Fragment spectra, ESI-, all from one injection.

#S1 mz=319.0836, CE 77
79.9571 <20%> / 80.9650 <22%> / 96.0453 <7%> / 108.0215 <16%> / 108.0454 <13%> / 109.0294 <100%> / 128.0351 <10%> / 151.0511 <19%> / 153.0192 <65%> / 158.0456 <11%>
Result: Fragments with one fitting formula: 128.0351 C5H6NO3-, 109.0294 C6H5O2-, 108.0454 C6H6NO-, 96.0453 C5H6NO-. The spectrum may be mixed. tR 671 s.

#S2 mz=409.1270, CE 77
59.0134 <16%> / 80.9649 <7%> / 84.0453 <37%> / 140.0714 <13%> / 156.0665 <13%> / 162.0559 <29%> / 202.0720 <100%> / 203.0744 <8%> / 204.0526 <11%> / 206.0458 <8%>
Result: Likely metal adduct ion. tR 649 s.

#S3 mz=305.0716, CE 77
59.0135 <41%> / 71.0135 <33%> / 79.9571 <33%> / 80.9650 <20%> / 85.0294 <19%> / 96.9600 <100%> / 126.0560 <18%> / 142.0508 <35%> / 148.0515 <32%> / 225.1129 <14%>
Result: Fragments with one fitting formula: 126.0560 C6H8NO2-, 85.0294 C4H5O2-, 71.0135 C3H3O2-, 59.0135 C2H3O2-. The spectrum may be mixed. tR 671 s.

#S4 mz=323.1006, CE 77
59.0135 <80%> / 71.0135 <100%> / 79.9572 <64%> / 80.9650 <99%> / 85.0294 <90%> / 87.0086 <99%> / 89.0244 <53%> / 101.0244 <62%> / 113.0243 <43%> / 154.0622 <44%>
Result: Fragments with one fitting formula: 154.0622 C6H8N3O2-, 113.0243 C5H5O3-, 101.0244 C4H5O3-, 89.0244 C3H5O3-, 87.0086 C3H3O3-, 85.0294 C4H5O2-, 71.0135 C3H3O2-, 59.0135 C2H3O2-. Commonly read as 113.0243 (hexuronic acid or hexose fragment), 89.0244 (lactate), though other structures fit. tR 667 s.

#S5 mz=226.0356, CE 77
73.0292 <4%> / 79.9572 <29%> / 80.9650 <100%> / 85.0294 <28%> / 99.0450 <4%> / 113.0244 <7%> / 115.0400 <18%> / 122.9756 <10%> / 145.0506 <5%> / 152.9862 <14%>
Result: Fragments with one fitting formula: 115.0400 C5H7O3-, 113.0244 C5H5O3-, 85.0294 C4H5O2-. tR 643 s.

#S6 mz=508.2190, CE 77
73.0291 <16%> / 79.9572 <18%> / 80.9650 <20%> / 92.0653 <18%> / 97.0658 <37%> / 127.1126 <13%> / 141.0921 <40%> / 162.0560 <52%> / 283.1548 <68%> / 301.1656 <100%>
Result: Fragments with one fitting formula: 141.0921 C8H13O2-, 127.1126 C8H15O-, 97.0658 C6H9O-, 73.0291 C3H5O2-. tR 646 s.

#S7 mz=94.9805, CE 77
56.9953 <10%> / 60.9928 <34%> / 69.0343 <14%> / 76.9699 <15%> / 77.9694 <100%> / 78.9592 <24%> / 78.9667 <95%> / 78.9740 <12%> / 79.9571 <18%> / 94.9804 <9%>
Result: Likely inorganic or metal-containing ion. tR 662 s.

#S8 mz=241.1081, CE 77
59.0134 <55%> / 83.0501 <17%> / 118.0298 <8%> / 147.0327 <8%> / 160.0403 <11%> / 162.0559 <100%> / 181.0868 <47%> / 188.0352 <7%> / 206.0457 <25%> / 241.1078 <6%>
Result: Losses from the precursor: C2H4O2 to 181.0868. Ion formula C12H17O5-; adduct and structure open. Much of the strong signal is not assigned to this ion. tR 648 s.

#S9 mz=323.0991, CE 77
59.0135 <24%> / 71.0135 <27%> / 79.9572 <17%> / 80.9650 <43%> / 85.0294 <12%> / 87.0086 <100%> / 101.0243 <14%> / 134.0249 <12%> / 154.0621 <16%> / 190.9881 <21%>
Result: Fragments: 101.0243 C4H5O3-, 87.0086 C3H3O3-, 85.0294 C4H5O2-, 71.0135 C3H3O2-, 59.0135 C2H3O2-. Tentative composition C12H19O10-. tR 652 s.

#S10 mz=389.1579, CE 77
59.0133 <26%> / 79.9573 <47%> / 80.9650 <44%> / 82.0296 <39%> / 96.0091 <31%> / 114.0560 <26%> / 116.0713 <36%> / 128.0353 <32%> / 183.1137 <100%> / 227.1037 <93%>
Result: Fragments with one fitting formula: 128.0353 C5H6NO3-, 116.0713 C5H10NO2-, 114.0560 C5H8NO2-, 96.0091 C4H2NO2-, 82.0296 C4H4NO-, 59.0133 C2H3O2-. Formula candidates: C17H29N2O4S2- 0.35. tR 660 s.

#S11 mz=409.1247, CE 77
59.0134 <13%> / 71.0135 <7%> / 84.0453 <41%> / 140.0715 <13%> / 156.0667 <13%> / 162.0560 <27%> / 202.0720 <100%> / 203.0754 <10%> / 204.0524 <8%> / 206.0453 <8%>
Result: Likely metal adduct ion. tR 648 s.

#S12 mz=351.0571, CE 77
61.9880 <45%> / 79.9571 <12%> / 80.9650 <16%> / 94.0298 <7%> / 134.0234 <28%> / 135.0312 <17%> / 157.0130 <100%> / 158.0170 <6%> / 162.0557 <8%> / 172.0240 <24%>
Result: Fragments with one fitting formula: 135.0312 C5H3N4O-, 94.0298 C5H4NO-. The spectrum may be mixed. tR 664 s.

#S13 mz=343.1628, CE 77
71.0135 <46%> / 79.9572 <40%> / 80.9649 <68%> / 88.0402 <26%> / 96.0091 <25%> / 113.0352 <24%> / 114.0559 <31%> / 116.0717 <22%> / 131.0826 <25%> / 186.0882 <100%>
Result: Fragments with one fitting formula: 131.0826 C5H11N2O2-, 116.0717 C5H10NO2-, 114.0559 C5H8NO2-, 113.0352 C4H5N2O2-, 96.0091 C4H2NO2-, 88.0402 C3H6NO2-, 71.0135 C3H3O2-. The spectrum may be mixed. tR 660 s.

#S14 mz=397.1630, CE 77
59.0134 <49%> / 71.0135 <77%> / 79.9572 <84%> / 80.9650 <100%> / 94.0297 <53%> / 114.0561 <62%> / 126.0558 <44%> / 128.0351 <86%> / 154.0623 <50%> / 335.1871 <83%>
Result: Fragments with one fitting formula: 154.0623 C6H8N3O2-, 128.0351 C5H6NO3-, 126.0558 C6H8NO2-, 114.0561 C5H8NO2-, 94.0297 C5H4NO-, 71.0135 C3H3O2-, 59.0134 C2H3O2-. The spectrum may be mixed. tR 671 s.

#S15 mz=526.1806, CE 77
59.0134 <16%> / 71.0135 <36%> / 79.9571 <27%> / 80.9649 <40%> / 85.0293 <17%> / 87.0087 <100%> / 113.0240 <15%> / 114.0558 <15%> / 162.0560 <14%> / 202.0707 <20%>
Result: Fragments with one fitting formula: 114.0558 C5H8NO2-, 113.0240 C5H5O3-, 87.0087 C3H3O3-, 85.0293 C4H5O2-, 71.0135 C3H3O2-, 59.0134 C2H3O2-. Commonly read as 113.0240 (hexuronic acid or hexose fragment), though other structures fit. Formula candidates: C30H28N3O4S- 0.19. tR 641 s.

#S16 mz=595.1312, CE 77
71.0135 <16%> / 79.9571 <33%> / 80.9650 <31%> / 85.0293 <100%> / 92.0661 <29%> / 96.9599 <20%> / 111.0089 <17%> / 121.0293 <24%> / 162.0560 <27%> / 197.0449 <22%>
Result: Fragments with one fitting formula: 111.0089 C5H3O3-, 85.0293 C4H5O2-, 71.0135 C3H3O2-. tR 653 s.

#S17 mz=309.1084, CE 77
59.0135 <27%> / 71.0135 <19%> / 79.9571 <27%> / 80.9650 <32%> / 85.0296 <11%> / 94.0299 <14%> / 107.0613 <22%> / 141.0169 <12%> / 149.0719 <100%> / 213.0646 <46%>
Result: [M-H]- of C14H18N2O6; a weak lead is Glutamyltyrosine, NC(CCC(=O)NC(Cc1ccc(O)cc1)C(=O)O)C(=O)O or something close to it. This spectrum alone may not be enough to confirm it. tR 664 s.
Ranked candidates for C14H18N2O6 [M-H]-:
- 0.26 Glutamyltyrosine, NC(CCC(=O)NC(Cc1ccc(O)cc1)C(=O)O)C(=O)O
- 0.07 alpha-Glutamyl-Tyrosine, NC(CCC(=O)O)C(=O)NC(Cc1ccc(O)cc1)C(=O)O
- 0.67 something else

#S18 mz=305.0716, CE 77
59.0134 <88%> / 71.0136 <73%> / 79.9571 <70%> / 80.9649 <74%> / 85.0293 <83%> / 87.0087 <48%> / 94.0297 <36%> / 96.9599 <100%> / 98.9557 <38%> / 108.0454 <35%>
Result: Fragments with one fitting formula: 108.0454 C6H6NO-, 94.0297 C5H4NO-, 87.0087 C3H3O3-, 85.0293 C4H5O2-, 71.0136 C3H3O2-, 59.0134 C2H3O2-. The spectrum may be mixed. tR 667 s.

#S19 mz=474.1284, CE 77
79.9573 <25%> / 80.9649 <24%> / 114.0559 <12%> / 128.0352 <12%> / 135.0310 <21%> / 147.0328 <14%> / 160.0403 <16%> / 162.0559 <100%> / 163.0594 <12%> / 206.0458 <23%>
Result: Fragments with one fitting formula: 135.0310 C5H3N4O-, 128.0352 C5H6NO3-, 114.0559 C5H8NO2-. tR 660 s.

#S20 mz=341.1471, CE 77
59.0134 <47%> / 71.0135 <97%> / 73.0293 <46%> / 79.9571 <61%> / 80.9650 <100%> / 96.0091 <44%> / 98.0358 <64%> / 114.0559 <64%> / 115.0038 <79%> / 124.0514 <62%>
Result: Fragments with one fitting formula: 124.0514 C5H6N3O-, 115.0038 C4H3O4-, 114.0559 C5H8NO2-, 98.0358 C3H4N3O-, 96.0091 C4H2NO2-, 73.0293 C3H5O2-, 71.0135 C3H3O2-, 59.0134 C2H3O2-. tR 653 s.

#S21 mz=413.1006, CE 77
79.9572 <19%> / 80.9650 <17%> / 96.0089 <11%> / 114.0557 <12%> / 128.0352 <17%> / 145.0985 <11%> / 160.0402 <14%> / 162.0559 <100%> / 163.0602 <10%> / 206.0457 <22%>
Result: Fragments with one fitting formula: 145.0985 C6H13N2O2-, 128.0352 C5H6NO3-, 114.0557 C5H8NO2-, 96.0089 C4H2NO2-. The spectrum may be mixed. tR 660 s.

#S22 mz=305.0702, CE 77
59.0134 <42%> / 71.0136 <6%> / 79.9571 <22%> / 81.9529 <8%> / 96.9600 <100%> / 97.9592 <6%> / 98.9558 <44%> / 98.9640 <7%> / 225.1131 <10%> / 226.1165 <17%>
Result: Losses from the precursor: SO3 to 225.1131. Tentative composition C12H17O7S-. Another ion of the same compound would help confirm this. tR 652 s.

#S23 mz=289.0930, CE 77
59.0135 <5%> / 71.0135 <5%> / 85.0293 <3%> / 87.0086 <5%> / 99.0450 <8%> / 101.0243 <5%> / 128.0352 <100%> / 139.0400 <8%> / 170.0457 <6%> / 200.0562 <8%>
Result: Ion formula C12H17O8-; adduct and structure open. Another ion of the same compound would help confirm this. Much of the strong signal is not assigned to this ion. tR 670 s.

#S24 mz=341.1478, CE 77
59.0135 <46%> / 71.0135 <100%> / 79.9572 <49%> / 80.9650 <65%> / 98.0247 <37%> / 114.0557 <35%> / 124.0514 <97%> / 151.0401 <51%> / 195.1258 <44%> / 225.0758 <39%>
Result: Fragments with one fitting formula: 124.0514 C5H6N3O-, 114.0557 C5H8NO2-, 98.0247 C4H4NO2-, 71.0135 C3H3O2-, 59.0135 C2H3O2-. The spectrum may be mixed. tR 667 s.

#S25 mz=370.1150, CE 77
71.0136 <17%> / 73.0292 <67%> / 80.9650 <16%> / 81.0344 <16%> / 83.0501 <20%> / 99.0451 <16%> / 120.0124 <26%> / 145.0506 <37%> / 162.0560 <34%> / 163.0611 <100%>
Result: Fragments with one fitting formula: 163.0611 C6H11O5-, 145.0506 C6H9O4-, 99.0451 C5H7O2-, 83.0501 C5H7O-, 81.0344 C5H5O-, 73.0292 C3H5O2-, 71.0136 C3H3O2-. tR 640 s.

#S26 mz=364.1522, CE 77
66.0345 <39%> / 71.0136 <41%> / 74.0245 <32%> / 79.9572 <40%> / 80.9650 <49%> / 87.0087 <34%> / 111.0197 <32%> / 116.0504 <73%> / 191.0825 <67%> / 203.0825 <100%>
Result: Fragments with one fitting formula: 116.0504 C8H6N-, 111.0197 C4H3N2O2-, 87.0087 C3H3O3-, 74.0245 C2H4NO2-, 71.0136 C3H3O2-, 66.0345 C4H4N-. Commonly read as 74.0245 (glycinate), though other structures fit. The spectrum may be mixed. tR 644 s.

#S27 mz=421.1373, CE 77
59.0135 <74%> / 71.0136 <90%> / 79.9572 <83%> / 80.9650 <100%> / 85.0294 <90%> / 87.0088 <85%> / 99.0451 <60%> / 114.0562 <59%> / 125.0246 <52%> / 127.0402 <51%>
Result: Fragments with one fitting formula: 127.0402 C6H7O3-, 125.0246 C6H5O3-, 114.0562 C5H8NO2-, 99.0451 C5H7O2-, 87.0088 C3H3O3-, 85.0294 C4H5O2-, 71.0136 C3H3O2-, 59.0135 C2H3O2-. Formula candidates: C19H25N4O3S2- 0.65. If right, neutral C19H26N4O3S2, [M-H]-. tR 660 s.

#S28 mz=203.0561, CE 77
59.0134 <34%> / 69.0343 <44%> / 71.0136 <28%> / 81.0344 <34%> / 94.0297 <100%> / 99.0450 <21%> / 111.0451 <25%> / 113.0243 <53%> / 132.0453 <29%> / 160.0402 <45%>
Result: Losses from the precursor: C5H8O4 to 71.0136. Ion formula C8H11O6-; adduct and structure open. tR 662 s.

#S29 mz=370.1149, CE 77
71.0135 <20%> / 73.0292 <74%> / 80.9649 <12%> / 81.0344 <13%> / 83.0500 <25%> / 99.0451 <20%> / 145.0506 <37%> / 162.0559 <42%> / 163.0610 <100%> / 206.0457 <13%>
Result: Formula candidates: C16H20NO9- 0.75. If right, neutral C16H21NO9, [M-H]-. Under C16H20NO9-: fragments: 163.0610 C6H11O5-, 162.0559 C9H8NO2-, 145.0506 C6H9O4-, 83.0500 C5H7O-, 73.0292 C3H5O2-, 71.0135 C3H3O2-. tR 656 s.

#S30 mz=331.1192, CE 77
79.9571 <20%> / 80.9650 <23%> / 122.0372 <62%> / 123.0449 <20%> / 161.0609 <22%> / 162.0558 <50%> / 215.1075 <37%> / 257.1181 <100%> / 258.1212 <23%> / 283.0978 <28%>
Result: Losses from the precursor: C2H2O3 to 257.1181. Fragments with one fitting formula: 123.0449 C7H7O2-. Formula candidates: C10H25N2O6P2- 0.14. tR 652 s.

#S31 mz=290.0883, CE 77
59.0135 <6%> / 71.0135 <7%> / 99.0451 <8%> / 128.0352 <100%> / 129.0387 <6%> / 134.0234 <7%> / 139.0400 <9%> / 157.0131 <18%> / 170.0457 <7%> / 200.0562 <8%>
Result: Losses from the precursor: C6H10O5 to 128.0352. Tentative composition C11H16NO8-. This spectrum alone may not be enough to confirm it. tR 663 s.

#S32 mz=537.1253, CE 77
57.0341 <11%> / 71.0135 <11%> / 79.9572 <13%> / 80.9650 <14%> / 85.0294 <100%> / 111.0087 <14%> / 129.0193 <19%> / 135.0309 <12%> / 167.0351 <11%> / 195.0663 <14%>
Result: Fragments with one fitting formula: 135.0309 C5H3N4O-, 129.0193 C5H5O4-, 111.0087 C5H3O3-, 85.0294 C4H5O2-, 71.0135 C3H3O2-, 57.0341 C3H5O-. tR 661 s.

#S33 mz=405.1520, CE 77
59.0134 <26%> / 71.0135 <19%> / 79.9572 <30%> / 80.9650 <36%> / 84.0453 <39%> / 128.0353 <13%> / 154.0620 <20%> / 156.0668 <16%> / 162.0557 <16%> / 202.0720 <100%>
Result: Losses from the precursor: C8H13NO5 to 202.0720. Ion formula C16H25N2O10-; adduct and structure open. A better scan would help confirm this. tR 644 s.

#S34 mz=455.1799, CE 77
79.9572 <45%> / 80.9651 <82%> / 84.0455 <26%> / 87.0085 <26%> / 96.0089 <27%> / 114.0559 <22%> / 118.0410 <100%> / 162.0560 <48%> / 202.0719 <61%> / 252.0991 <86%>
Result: Fragments with one fitting formula: 118.0410 C6H4N3-, 114.0559 C5H8NO2-, 96.0089 C4H2NO2-, 87.0085 C3H3O3-, 84.0455 C4H6NO-. tR 641 s.

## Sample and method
Source given for the study: Mus musculus
Acquired on: Thermo Q Exactive Orbitrap
This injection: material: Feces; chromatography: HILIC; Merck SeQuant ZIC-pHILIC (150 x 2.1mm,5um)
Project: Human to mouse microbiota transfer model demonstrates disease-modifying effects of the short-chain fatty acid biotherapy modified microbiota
